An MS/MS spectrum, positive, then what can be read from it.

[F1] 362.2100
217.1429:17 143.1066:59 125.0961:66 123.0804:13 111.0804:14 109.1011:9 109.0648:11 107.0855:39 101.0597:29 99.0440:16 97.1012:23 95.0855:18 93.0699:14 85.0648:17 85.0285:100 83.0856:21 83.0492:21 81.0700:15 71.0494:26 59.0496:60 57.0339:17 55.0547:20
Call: Tentative composition C16H32N3O4S+. The call may need more than this one scan. (p = 0.52). RT = 2.7 min.
Peaks:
- 217.1429: C11H21O4+
- 143.1066: C8H15O2+
- 111.0804: C7H11O+
- 109.1011: C8H13+
- 109.0648: C7H9O+
- 107.0855: C8H11+
- 101.0597: C5H9O2+
- 99.0440: C5H7O2+
- 97.1012: C7H13+
- 95.0855: C7H11+
- 93.0699: C7H9+
- 85.0648: C5H9O+
- 85.0285: C4H5O2+
- 83.0856: C6H11+
- 83.0492: C5H7O+
- 81.0700: C6H9+
- 71.0494: C4H7O+
- 59.0496: C3H7O+
- 57.0339: C3H5O+
- 55.0547: C4H7+

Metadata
Sample origin: Homo sapiens
Instrument: Q Exactive
Study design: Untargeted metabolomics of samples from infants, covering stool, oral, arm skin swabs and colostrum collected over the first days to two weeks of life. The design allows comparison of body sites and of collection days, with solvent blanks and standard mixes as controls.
Material: oral cavity swab
Method: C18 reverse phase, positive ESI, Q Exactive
Time: day 5
Extract: ethanol-water (9:1)
Tags: SEED, untargeted metabolomics, fecal
